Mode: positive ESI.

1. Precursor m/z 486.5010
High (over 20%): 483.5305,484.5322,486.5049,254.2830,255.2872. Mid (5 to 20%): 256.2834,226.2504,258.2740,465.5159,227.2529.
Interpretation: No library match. No confident formula. RT = 12.7 min

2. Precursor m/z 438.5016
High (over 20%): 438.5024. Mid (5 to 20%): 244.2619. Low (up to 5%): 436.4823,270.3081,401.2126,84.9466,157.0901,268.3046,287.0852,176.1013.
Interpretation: Tentative composition C30H64N+. A better scan would help confirm this. RT = 10.3 min

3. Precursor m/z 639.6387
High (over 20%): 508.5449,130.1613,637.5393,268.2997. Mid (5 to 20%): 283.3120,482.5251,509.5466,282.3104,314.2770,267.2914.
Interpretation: Tentative composition C40H83N2O3+. Another ion of the same compound would help confirm this. RT = 12.4 min

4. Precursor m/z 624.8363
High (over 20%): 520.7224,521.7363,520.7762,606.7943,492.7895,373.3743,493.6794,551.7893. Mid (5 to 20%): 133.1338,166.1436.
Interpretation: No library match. No confident formula. Low-mass fragments fit 133.1338 C6H17N2O+. RT = 11.5 min

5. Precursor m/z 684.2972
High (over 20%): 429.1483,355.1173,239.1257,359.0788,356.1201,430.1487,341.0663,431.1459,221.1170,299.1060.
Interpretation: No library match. No confident formula. RT = 11.5 min

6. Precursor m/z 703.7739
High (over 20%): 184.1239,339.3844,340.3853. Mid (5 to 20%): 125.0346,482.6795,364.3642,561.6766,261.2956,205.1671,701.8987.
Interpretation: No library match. No confident formula. RT = 11.6 min

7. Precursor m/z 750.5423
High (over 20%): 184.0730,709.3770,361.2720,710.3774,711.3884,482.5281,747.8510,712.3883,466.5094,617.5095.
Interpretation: Tentative composition C43H77NO7P+. RT = 12.4 min

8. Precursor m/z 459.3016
High (over 20%): 291.1130 [C16H20O3P+],235.0507 [C12H12O3P+],347.1749 [C20H28O3P+]. Mid (5 to 20%): 348.1833 [C20H29O3P+•],159.0226,292.1133,255.2817,296.3240,245.2198,349.2247.
Interpretation: C28H44O3P+; most likely C28H43O3P as [M+H]+. No structure assigned. Class: Benzene and substituted derivatives. Estimated probability 0.87. RT = 10.5 min.
Possible structures for C28H43O3P [M+H]+ (probability): bis(2,4-ditert-butylphenyl) hydrogen phosphite, CC(C)(C)c1ccc(OP(O)Oc2ccc(C(C)(C)C)cc2C(C)(C)C)c(C(C)(C)C)c1 0.49 | bis(3,5-ditert-butylphenyl) hydrogen phosphite, CC(C)(C)c1cc(OP(O)Oc2cc(C(C)(C)C)cc(C(C)(C)C)c2)cc(C(C)(C)C)c1 0.03 | bis(3,4-ditert-butylphenyl) hydrogen phosphite, CC(C)(C)c1ccc(OP(O)Oc2ccc(C(C)(C)C)c(C(C)(C)C)c2)cc1C(C)(C)C 0.03 | not listed 0.45

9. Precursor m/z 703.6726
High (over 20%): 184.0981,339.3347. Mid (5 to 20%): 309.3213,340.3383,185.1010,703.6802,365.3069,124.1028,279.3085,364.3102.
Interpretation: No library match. Formula candidates: C45H87N2O3+ (score 0.08, explains 46%). RT = 12.1 min

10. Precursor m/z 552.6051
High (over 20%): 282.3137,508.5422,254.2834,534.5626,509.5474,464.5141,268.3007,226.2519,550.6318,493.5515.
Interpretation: Tentative composition C37H78NO+. A better scan would help confirm this. RT = 12.4 min

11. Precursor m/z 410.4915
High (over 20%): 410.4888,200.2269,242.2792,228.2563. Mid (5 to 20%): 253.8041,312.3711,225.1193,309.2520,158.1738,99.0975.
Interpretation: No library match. No confident formula. RT = 10.4 min

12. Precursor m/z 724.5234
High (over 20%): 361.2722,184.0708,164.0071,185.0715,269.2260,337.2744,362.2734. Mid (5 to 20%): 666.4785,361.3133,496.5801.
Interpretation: Tentative composition C41H75NO7P+. A better scan would help confirm this. RT = 13.0 min

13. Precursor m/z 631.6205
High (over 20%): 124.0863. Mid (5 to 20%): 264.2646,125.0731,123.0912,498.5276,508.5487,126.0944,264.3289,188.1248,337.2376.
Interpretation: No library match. No confident formula. Low-mass fragments fit 124.0863 C6H10N3+, 123.0912 C7H11N2+. RT = 12.2 min

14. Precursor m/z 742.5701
High (over 20%): 184.0724 [C5H15NO4P+]. Mid (5 to 20%): 164.0071,603.5403,742.5737 [C42H81NO7P+ (precursor)],146.9840 [C4H4O4P+],605.5408,740.5563,522.5999 [C36H76N+],703.4639,494.5654 [C34H72N+].
Interpretation: A weak lead: PC O-34:3, C42H80NO7P, [M+H]+. Estimated probability 0.58. RT = 13.0 min

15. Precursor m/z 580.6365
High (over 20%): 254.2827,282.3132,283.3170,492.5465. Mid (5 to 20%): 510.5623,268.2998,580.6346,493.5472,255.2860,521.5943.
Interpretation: Tentative composition C39H82NO+. A better scan would help confirm this. RT = 12.3 min

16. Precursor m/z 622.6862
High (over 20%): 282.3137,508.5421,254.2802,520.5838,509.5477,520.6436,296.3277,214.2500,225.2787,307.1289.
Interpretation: Tentative composition C42H88NO+. Much of the strong signal is not assigned to this ion. RT = 12.2 min

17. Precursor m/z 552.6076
High (over 20%): 282.3148 [C19H40N+],550.6276,254.2835 [C17H36N+],226.2510,465.5262,255.2819,492.5509 [C34H70N+]. Mid (5 to 20%): 268.2967,464.5283,283.3179.
Interpretation: Tentative composition C37H78NO+. Estimated probability 0.73. RT = 12.9 min

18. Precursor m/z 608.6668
High (over 20%): 282.3145 [C19H40N+],284.2940 [C18H38NO+],520.5742,285.2954. Mid (5 to 20%): 521.5865,286.3155,538.5880 [C36H76NO+],283.3155,345.1988,199.1159.
Interpretation: Tentative composition C41H86NO+. A better scan would help confirm this. Estimated probability 0.68. RT = 12.6 min

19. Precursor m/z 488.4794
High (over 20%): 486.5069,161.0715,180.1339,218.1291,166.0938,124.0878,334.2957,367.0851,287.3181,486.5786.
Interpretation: Tentative composition C31H63NNaO+. Another ion of the same compound would help confirm this. Much of the strong signal is not assigned to this ion. RT = 12.6 min

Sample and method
Study organism: Pseudomonas aeruginosa group
Instrument: maXis
Sample metadata: health: cystic fibrosis; material: sputum (uncultured)
Title: WinCF pH Experiments
